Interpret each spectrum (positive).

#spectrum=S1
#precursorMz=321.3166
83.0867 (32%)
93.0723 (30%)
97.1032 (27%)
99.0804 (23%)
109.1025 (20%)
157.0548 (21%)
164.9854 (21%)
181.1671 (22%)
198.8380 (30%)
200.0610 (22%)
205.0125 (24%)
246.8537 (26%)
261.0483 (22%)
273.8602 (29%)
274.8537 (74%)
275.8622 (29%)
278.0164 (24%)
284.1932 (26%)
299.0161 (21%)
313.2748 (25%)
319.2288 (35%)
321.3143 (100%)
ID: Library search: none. No formula scored well. tR 10.9 min.

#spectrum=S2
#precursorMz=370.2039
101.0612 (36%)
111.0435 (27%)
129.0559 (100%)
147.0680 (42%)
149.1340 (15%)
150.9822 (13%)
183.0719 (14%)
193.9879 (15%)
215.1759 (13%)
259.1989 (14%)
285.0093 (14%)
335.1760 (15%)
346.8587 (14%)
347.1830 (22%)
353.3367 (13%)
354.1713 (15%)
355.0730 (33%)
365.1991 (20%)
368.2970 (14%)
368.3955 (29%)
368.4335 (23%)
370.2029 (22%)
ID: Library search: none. No formula scored well. tR 10.9 min.

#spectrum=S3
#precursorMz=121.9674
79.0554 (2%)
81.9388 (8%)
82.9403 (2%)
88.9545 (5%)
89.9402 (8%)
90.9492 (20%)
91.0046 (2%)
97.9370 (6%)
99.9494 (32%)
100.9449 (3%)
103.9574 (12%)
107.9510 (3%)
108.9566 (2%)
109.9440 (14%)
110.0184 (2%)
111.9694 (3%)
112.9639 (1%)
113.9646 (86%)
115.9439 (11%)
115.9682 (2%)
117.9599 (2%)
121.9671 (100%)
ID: Likely inorganic or metal-containing ion. tR 10.8 min.

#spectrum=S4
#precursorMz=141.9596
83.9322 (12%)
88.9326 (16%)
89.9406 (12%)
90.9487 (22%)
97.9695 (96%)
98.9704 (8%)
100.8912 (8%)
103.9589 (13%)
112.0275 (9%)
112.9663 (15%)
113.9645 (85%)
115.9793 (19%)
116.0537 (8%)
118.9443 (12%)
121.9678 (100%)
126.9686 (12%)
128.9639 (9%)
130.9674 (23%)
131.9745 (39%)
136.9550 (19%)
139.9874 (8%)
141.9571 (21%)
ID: Likely inorganic or metal-containing ion. tR 11.1 min.

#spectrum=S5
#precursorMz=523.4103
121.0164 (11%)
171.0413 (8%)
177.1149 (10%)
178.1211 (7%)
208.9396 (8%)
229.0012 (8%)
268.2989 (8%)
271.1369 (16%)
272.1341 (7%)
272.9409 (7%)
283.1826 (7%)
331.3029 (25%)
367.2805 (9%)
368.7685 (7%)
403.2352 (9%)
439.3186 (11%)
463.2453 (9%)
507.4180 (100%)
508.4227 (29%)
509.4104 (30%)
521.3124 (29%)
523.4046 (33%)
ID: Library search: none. Candidate ion formulas, none certain: C30H55N2O5+, score 0.16. tR 10.9 min.

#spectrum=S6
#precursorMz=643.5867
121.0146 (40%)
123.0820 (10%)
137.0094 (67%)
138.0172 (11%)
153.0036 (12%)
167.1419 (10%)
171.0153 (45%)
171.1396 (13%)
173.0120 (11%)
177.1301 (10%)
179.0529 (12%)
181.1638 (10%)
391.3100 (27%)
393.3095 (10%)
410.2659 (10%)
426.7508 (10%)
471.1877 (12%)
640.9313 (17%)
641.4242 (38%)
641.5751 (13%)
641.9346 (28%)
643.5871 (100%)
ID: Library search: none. No formula scored well. tR 11.0 min.

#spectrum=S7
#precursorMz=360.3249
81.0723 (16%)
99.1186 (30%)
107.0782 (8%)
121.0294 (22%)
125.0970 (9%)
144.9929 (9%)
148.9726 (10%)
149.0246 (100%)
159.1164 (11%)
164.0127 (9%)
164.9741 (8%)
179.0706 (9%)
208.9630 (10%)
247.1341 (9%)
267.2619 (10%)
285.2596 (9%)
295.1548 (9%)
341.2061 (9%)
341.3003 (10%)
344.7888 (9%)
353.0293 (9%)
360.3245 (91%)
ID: Best ion formula, uncertain: C22H43NNaO+. This ion alone may not settle the call. tR 11.1 min.

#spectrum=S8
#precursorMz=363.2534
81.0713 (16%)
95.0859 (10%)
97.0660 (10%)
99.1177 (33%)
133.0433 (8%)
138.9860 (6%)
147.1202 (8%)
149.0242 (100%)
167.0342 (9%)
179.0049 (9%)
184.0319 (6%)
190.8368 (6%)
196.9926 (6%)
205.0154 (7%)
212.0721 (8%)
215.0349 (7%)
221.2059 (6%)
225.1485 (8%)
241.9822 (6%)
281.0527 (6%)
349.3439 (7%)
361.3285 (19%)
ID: C22H35O4+; most likely C22H34O4 as [M+H]+. No structure assigned. Class: Benzene and substituted derivatives. tR 11.1 min.
Peaks:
- 81.0713 = C6H9+
- 95.0859 = C7H11+
- 97.0660 = C6H9O+
- 99.1177 = C7H15+
- 149.0242 = C8H5O3+

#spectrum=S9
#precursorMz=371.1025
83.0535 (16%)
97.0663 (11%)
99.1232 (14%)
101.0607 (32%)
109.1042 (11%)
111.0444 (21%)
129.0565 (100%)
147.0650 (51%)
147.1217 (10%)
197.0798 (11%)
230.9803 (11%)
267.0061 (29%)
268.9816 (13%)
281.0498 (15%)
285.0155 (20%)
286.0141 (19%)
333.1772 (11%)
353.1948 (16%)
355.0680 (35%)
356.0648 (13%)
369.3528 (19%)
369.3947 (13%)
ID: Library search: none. No formula scored well. tR 11.0 min.

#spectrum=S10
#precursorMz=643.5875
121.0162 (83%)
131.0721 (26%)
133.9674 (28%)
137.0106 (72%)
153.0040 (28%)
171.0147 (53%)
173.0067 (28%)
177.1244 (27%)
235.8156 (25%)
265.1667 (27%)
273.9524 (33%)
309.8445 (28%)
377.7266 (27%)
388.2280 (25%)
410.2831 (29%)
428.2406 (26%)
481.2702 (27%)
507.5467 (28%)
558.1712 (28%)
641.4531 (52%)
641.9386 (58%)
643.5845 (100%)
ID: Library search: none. No formula scored well. tR 10.8 min.

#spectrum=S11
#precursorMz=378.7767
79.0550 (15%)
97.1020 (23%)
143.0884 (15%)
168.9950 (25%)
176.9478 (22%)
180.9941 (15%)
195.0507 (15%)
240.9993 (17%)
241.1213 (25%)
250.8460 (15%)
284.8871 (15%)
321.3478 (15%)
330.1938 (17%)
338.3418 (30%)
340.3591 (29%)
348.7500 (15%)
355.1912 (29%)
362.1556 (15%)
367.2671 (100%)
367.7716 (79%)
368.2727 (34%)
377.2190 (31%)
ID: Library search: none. No formula scored well. tR 11.1 min.

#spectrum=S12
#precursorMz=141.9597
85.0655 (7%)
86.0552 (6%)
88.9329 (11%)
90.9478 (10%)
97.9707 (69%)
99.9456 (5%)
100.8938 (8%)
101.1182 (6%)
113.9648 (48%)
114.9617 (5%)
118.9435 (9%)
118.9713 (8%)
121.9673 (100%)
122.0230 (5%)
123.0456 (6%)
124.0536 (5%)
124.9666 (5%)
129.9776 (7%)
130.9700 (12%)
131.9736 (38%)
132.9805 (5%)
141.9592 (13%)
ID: Likely inorganic or metal-containing ion. tR 11.1 min.

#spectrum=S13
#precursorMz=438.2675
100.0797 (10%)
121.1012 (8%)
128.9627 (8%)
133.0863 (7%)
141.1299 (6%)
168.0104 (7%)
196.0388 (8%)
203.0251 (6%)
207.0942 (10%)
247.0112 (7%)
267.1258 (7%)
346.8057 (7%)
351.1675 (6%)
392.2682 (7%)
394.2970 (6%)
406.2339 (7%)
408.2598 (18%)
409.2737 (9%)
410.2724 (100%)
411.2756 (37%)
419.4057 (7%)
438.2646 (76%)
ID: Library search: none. No formula scored well. Losses from the precursor: CH2O to 408.2598. tR 11.0 min.

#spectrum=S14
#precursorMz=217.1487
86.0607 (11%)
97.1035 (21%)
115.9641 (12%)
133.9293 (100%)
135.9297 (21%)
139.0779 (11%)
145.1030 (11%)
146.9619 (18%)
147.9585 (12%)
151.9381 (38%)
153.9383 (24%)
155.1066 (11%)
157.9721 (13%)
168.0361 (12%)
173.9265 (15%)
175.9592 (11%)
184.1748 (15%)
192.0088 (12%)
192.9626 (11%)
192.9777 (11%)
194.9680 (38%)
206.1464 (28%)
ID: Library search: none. No formula scored well. tR 11.0 min.

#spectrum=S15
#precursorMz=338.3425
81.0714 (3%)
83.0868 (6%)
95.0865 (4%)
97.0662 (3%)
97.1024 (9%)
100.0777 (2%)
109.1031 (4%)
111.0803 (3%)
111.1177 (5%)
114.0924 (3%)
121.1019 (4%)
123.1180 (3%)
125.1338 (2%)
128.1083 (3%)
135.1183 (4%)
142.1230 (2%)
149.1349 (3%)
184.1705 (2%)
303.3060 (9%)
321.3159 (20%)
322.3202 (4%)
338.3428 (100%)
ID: Composition C22H44NO+; not identified further. Class: Fatty Acyls. tR 10.9 min.
Peaks:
- 81.0714 = C6H9+
- 83.0868 = C6H11+
- 95.0865 = C7H11+
- 97.0662 = C6H9O+
- 97.1024 = C7H13+
- 109.1031 = C8H13+
- 111.1177 = C8H15+
- 114.0924 = C6H12NO+
- 121.1019 = C9H13+
- 123.1180 = C9H15+
- 125.1338 = C9H17+
- 128.1083 = C7H14NO+
- 135.1183 = C10H15+
- 142.1230 = C8H16NO+ (C14H28 lost)
- 184.1705 = C11H22NO+ (C11H22 lost)
- 303.3060 = C22H39+ (H2O + NH3 lost)
- 338.3428 = C22H44NO+ (precursor)

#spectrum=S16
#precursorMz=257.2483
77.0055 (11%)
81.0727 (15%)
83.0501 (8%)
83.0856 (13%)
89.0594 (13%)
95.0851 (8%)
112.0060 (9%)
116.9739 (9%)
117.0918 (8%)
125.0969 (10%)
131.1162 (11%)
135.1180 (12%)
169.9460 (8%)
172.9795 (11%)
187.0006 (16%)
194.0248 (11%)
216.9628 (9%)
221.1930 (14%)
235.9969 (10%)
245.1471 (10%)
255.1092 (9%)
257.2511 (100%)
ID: Composition C16H33O2+; not identified further. A better scan would help confirm this. tR 10.9 min.

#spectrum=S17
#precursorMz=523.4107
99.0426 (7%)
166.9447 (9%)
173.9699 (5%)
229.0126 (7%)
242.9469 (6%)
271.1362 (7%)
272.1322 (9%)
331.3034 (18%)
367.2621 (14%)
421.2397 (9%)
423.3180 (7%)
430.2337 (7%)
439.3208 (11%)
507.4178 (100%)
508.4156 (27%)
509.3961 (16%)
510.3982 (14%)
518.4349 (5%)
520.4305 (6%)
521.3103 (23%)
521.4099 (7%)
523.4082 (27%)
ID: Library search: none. Candidate ion formulas, none certain: C30H55N2O5+, score 0.12. tR 11.1 min.

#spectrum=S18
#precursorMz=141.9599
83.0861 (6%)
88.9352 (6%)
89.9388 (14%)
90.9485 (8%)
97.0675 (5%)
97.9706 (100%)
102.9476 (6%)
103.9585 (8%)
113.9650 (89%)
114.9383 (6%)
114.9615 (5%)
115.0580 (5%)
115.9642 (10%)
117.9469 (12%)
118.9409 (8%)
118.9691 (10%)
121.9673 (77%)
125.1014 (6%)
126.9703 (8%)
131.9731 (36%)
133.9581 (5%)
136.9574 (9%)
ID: Likely inorganic or metal-containing ion. tR 11.1 min.

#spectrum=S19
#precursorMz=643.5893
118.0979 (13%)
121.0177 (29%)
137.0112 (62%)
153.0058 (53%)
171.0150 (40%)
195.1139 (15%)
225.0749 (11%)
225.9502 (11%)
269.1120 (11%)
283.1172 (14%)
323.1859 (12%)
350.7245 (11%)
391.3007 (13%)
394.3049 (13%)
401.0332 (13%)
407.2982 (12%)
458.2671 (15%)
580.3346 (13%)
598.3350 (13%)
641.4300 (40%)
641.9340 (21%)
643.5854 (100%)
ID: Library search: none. No formula scored well. tR 11.0 min.

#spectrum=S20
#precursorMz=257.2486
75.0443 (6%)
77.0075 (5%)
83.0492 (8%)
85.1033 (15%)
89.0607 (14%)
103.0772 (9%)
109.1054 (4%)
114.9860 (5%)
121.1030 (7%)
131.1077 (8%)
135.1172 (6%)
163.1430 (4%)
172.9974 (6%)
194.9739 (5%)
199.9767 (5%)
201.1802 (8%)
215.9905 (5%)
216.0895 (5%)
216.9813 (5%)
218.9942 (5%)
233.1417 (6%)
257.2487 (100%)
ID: Composition C16H33O2+; not identified further. A better scan would help confirm this. tR 10.8 min.

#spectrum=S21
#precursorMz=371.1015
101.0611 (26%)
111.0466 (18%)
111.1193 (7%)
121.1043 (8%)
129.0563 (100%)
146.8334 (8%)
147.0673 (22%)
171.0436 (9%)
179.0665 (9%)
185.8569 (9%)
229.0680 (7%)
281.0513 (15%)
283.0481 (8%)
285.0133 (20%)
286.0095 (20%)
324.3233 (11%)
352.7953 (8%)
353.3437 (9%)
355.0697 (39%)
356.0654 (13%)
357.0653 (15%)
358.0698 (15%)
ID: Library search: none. No formula scored well. tR 11.0 min.

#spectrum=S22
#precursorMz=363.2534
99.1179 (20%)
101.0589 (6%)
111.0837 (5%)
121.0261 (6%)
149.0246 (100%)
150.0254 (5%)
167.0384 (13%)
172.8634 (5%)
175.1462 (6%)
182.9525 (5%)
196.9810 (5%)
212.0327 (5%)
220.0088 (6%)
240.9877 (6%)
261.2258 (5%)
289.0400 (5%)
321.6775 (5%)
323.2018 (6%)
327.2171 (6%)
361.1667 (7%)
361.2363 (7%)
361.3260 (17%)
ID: C22H35O4+; most likely C22H34O4 as [M+H]+. No structure assigned. Class: Benzene and substituted derivatives. tR 11.1 min.
Peaks:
- 99.1179 = C7H15+
- 149.0246 = C8H5O3+

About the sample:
Instrument: maXis 4G
Sample: run type: blank
Dataset: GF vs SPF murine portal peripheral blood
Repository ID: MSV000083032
